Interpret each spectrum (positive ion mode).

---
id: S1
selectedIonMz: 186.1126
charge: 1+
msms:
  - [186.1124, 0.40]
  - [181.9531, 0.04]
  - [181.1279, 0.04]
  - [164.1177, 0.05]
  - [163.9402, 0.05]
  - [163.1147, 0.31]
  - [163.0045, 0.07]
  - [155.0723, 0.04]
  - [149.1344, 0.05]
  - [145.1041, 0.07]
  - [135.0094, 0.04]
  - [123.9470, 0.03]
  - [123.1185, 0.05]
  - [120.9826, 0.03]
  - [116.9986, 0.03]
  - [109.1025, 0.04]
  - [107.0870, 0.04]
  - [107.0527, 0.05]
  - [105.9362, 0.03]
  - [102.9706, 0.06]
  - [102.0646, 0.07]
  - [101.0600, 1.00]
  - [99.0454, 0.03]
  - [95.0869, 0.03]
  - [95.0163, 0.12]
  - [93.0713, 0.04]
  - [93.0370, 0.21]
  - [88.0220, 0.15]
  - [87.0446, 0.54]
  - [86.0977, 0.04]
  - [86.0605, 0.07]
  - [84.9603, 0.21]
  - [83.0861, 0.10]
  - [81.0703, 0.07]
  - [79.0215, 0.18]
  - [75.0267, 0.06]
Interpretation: Tentative composition C9H16NO3+. This scan alone may not settle the call. (p = 0.76). RT = 148 s.
Peaks:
  81.0703 C6H9+ (loss of C3H7NO3)
  83.0861 C6H11+ (loss of C3H5NO3)
  86.0605 C4H8NO+ (loss of C5H8O2)
  87.0446 C4H7O2+ (loss of C5H9NO)
  101.0600 C5H9O2+ (loss of C4H7NO)
  186.1124 precursor

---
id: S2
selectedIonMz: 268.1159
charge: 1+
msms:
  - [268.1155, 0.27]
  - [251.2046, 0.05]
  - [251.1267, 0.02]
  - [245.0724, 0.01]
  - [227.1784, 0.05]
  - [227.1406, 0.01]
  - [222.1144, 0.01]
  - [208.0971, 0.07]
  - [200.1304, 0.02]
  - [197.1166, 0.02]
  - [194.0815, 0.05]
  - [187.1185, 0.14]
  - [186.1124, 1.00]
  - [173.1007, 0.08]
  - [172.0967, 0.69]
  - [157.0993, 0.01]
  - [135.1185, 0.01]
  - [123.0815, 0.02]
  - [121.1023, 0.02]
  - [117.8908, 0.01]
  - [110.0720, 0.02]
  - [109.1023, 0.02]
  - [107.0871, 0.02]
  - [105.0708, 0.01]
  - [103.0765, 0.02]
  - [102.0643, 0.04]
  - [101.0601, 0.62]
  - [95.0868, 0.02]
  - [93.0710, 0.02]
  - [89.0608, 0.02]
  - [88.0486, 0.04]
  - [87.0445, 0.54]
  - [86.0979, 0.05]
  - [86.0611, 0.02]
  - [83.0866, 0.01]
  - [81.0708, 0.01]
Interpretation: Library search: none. Formula: undetermined. Fragments with one fitting formula: 172.0967 C8H14NO3+, 101.0601 C5H9O2+, 87.0445 C4H7O2+. RT = 144 s

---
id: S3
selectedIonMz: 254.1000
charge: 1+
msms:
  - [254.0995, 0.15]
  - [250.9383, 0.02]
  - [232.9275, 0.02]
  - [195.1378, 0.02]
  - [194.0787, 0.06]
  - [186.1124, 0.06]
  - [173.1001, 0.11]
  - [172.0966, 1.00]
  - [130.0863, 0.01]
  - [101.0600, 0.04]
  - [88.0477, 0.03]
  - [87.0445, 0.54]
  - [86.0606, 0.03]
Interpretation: Tentatively 2-[acetyl(2-acetyloxyethyl)amino]ethyl acetate, CC(=O)OCCN(CCOC(C)=O)C(C)=O (C10H17NO5, [M+Na]+). Likely class: Carboxylic acids and derivatives. (p = 0.65). RT = 145 s.
Peaks:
  87.0445 C4H7O2+ (loss of C6H10NNaO3)
  101.0600 C5H9O2+ (loss of C5H8NNaO3)
  172.0966 C8H14NO3+ (loss of C2H3NaO2)
  186.1124 C9H16NO3+ (loss of CHNaO2)
  194.0787 C8H13NNaO3+ (loss of C2H4O2)
  254.0995 precursor
Candidates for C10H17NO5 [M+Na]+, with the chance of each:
  2-[acetyl(2-acetyloxyethyl)amino]ethyl acetate, CC(=O)OCCN(CCOC(C)=O)C(C)=O: 0.65
  other: 0.35

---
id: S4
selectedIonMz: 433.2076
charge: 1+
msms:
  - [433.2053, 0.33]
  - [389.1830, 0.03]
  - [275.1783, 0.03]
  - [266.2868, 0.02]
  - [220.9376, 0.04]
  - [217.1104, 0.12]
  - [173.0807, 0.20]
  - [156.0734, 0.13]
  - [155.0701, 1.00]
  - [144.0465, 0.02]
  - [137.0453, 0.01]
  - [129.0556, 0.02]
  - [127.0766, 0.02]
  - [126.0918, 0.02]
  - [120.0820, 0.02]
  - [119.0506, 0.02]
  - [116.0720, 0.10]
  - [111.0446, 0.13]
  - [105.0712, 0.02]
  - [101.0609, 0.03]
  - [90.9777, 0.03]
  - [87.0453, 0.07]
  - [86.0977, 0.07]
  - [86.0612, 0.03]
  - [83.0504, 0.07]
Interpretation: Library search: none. Formula: undetermined. Fragments with one fitting formula: 155.0701 C8H11O3+, 111.0446 C6H7O2+. RT = 147 s

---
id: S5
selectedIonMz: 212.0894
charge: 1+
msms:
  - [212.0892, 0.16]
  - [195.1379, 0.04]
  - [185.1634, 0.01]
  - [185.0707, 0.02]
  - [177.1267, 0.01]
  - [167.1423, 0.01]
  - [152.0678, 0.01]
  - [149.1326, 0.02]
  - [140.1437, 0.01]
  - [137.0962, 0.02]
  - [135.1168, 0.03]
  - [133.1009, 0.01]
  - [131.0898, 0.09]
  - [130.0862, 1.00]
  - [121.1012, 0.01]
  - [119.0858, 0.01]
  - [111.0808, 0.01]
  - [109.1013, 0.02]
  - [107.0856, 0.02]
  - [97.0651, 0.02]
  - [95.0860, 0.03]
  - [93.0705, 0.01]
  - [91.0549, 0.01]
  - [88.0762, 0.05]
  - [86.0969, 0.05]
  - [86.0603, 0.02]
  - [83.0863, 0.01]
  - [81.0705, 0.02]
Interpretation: Likely formula C8H15NO4 ([M+Na]+, ion C8H15NNaO4+). Likely class: Carboxylic acids and derivatives. (p = 0.76). RT = 151 s.
Peaks:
  86.0969 C5H12N+ (loss of C3H3NaO4)
  88.0762 C4H10NO+ (loss of C4H5NaO3)
  130.0862 C6H12NO2+ (loss of C2H3NaO2)
  212.0892 precursor
Candidates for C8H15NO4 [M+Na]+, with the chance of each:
  CC(=O)OCCN(CCO)C(C)=O (in silico): 0.15
  other: 0.85

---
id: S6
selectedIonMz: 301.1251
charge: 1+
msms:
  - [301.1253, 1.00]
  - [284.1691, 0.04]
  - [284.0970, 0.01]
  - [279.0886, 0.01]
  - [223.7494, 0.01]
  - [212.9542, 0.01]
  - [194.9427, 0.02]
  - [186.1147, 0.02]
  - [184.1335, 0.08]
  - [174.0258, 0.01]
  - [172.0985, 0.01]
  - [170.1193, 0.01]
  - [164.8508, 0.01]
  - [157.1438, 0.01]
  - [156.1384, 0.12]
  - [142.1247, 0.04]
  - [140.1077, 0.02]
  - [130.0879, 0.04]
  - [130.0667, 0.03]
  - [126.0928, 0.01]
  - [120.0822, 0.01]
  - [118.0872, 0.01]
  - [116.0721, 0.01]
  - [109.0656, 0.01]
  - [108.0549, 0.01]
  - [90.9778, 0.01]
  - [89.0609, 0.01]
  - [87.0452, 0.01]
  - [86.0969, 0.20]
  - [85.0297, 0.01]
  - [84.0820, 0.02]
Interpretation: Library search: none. Formula: undetermined. Fragments with one fitting formula: 86.0969 C5H12N+. Possible markers: 86.0969 (leucine or isoleucine immonium). RT = 143 s

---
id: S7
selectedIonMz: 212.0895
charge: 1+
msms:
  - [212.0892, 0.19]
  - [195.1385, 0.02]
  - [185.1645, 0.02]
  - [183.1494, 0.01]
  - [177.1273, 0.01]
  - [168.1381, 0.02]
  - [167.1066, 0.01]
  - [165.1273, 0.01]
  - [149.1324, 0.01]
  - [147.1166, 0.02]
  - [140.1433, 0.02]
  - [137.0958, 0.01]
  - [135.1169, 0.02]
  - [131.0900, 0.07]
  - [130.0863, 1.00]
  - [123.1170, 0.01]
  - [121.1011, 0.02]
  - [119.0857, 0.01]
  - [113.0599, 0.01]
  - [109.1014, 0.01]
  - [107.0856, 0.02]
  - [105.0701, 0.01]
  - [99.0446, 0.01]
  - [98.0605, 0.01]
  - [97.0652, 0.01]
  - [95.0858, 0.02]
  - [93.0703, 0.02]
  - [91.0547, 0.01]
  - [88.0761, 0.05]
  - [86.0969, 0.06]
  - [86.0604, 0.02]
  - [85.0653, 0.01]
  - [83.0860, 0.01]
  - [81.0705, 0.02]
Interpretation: Likely formula C8H15NO4 ([M+Na]+, ion C8H15NNaO4+). Likely class: Carboxylic acids and derivatives. (p = 0.75). RT = 144 s.
Peaks:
  86.0969 C5H12N+ (loss of C3H3NaO4)
  88.0761 C4H10NO+ (loss of C4H5NaO3)
  130.0863 C6H12NO2+ (loss of C2H3NaO2)
  212.0892 precursor
Candidates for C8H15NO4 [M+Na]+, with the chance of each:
  CC(=O)OCCN(CCO)C(C)=O (in silico): 0.15
  other: 0.85

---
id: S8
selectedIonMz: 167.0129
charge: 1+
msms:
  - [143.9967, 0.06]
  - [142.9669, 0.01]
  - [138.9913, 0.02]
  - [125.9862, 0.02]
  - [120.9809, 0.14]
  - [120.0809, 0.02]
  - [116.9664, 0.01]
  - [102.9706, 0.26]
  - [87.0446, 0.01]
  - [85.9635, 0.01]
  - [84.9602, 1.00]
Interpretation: Likely inorganic or metal-containing ion. (p = 0.80). RT = 144 s

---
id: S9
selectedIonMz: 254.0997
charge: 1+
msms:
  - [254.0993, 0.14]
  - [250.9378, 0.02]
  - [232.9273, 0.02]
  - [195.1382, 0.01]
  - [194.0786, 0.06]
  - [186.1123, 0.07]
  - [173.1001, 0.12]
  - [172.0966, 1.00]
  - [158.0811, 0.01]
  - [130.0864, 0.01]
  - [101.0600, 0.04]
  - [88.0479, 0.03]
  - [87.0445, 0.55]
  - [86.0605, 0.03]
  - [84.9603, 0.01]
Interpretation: Tentatively 2-[acetyl(2-acetyloxyethyl)amino]ethyl acetate, CC(=O)OCCN(CCOC(C)=O)C(C)=O (C10H17NO5, [M+Na]+). (p = 0.65). RT = 151 s.
Peaks:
  87.0445 C4H7O2+ (loss of C6H10NNaO3)
  172.0966 C8H14NO3+ (loss of C2H3NaO2)
  186.1123 C9H16NO3+ (loss of CHNaO2)
  194.0786 C8H13NNaO3+ (loss of C2H4O2)
  254.0993 precursor
Candidates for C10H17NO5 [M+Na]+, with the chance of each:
  2-[acetyl(2-acetyloxyethyl)amino]ethyl acetate, CC(=O)OCCN(CCOC(C)=O)C(C)=O: 0.65
  other: 0.35

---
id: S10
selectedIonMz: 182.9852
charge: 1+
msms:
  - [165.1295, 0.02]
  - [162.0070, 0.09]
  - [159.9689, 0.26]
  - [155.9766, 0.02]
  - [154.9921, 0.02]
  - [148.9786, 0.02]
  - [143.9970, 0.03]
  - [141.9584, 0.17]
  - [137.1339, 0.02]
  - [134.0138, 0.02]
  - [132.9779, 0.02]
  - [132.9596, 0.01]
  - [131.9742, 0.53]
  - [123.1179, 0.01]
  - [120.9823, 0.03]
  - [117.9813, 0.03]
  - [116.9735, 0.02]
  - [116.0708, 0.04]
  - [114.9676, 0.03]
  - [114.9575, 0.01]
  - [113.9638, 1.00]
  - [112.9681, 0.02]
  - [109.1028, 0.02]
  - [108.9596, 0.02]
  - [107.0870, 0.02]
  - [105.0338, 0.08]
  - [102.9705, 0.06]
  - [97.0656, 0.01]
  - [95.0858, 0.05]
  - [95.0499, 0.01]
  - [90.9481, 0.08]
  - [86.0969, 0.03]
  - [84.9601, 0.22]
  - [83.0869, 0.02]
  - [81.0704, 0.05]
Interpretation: Likely inorganic or metal-containing ion. (p = 0.80). RT = 149 s

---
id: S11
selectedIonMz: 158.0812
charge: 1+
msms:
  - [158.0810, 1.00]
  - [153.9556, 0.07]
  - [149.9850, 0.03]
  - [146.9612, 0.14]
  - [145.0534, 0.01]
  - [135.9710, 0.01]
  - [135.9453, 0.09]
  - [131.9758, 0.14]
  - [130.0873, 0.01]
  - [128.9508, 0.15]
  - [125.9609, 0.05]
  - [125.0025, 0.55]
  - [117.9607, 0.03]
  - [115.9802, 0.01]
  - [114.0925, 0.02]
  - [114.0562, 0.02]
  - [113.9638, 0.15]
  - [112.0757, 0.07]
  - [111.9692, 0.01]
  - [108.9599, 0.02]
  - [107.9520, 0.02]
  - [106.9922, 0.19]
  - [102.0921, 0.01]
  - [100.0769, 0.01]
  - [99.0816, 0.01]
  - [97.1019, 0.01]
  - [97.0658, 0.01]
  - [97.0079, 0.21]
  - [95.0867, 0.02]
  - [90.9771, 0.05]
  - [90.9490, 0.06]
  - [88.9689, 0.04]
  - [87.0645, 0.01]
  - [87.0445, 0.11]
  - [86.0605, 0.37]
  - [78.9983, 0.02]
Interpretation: The ion is C7H12NO3+. Possibly formed in the source. Some main peaks are unassigned, so the spectrum may be mixed. RT = 149 s

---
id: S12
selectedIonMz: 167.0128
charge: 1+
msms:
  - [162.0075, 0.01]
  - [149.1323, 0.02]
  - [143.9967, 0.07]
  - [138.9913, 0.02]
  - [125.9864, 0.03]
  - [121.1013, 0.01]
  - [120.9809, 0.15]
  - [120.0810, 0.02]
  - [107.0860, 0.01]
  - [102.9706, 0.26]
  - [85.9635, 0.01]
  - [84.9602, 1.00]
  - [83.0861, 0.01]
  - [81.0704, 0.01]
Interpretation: Likely inorganic or metal-containing ion. (p = 0.80). RT = 150 s

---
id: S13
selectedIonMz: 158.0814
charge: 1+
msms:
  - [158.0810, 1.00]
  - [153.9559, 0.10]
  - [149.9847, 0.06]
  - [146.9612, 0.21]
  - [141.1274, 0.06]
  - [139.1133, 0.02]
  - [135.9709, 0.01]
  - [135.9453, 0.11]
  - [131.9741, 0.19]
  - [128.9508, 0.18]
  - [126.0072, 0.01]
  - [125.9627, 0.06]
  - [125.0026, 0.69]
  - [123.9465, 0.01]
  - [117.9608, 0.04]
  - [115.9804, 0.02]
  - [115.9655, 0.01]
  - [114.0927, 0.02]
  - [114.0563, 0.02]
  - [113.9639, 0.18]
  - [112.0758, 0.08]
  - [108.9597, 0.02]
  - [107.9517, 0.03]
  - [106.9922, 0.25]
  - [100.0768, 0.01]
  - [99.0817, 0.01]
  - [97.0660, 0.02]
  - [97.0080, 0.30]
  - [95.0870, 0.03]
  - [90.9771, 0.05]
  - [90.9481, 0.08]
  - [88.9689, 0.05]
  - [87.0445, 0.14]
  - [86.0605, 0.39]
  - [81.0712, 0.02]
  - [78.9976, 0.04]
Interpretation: The ion is C7H12NO3+. Possibly formed in the source. Some main peaks are unassigned, so the spectrum may be mixed. RT = 143 s

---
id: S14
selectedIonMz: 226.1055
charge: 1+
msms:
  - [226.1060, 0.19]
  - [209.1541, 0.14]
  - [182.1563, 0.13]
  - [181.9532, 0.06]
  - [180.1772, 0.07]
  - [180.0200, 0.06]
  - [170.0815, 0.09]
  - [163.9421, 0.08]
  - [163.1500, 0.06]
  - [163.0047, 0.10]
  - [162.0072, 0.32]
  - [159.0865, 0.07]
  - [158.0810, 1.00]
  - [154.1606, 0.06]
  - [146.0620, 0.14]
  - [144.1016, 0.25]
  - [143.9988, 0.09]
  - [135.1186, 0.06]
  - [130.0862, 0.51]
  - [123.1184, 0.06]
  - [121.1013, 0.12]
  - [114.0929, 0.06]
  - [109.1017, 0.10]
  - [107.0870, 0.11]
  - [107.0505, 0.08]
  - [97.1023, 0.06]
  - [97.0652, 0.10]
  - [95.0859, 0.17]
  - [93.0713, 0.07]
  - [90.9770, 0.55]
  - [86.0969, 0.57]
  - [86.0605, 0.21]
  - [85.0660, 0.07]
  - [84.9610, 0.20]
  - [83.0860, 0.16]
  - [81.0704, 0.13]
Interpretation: Likely formula C9H17NO4 ([M+Na]+, ion C9H17NNaO4+). Another ion of the same compound would help confirm this. (p = 0.75). RT = 151 s.
Peaks:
  81.0704 C6H9+ (loss of C3H8NNaO4)
  83.0860 C6H11+ (loss of C3H6NNaO4)
  86.0605 C4H8NO+ (loss of C5H9NaO3)
  86.0969 C5H12N+ (loss of C4H5NaO4)
  95.0859 C7H11+ (loss of C2H6NNaO4)
  97.0652 C6H9O+ (loss of C3H8NNaO3)
  109.1017 C8H13+ (loss of CH4NNaO4)
  121.1013 C9H13+ (loss of H4NNaO4)
  130.0862 C6H12NO2+ (loss of C3H5NaO2)
  144.1016 C7H14NO2+ (loss of C2H3NaO2)
  158.0810 C7H12NO3+ (loss of C2H5NaO)
  170.0815 C8H12NO3+ (loss of CH5NaO)
  226.1060 precursor

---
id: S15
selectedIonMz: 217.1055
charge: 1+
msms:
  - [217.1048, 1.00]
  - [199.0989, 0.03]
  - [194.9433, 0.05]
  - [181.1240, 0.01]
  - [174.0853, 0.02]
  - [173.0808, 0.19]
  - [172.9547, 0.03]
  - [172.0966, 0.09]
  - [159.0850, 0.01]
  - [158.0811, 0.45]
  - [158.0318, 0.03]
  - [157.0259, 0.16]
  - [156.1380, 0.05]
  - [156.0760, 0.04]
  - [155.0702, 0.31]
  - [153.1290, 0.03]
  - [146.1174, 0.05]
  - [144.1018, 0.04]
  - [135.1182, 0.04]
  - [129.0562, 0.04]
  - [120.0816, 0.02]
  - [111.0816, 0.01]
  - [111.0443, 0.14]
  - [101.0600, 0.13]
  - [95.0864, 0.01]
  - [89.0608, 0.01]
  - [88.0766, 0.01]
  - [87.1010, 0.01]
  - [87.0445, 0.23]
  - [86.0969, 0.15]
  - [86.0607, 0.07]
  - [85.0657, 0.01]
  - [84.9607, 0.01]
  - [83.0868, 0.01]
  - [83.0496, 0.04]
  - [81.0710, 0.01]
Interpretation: Tentative composition C9H14N4NaO+. The call may need more than this one scan. RT = 148 s

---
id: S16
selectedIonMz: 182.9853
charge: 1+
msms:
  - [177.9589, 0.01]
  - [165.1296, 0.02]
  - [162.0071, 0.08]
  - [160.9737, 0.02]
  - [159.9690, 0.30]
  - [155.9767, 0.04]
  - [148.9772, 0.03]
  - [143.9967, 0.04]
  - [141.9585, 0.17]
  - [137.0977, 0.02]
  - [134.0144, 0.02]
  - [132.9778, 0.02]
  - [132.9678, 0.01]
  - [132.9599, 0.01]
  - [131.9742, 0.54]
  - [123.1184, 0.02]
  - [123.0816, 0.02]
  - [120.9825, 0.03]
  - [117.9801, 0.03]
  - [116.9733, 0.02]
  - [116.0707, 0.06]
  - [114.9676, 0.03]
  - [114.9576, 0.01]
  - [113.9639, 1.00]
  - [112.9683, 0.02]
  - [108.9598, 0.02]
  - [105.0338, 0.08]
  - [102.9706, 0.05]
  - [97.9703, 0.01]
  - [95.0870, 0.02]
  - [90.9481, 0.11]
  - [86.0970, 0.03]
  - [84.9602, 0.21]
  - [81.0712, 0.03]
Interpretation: Likely inorganic or metal-containing ion. (p = 0.80). RT = 143 s

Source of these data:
Source: Rothia sp.
Acquired on: Q-Exactive
Preparation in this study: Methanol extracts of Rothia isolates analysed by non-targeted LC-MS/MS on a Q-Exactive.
Strain: isolate 4
Extract: methanol
Dataset: Rothia Isolates
Tags: Metabolic profile, Rothia, Valinomycin, non-targeted LC-MS/MS
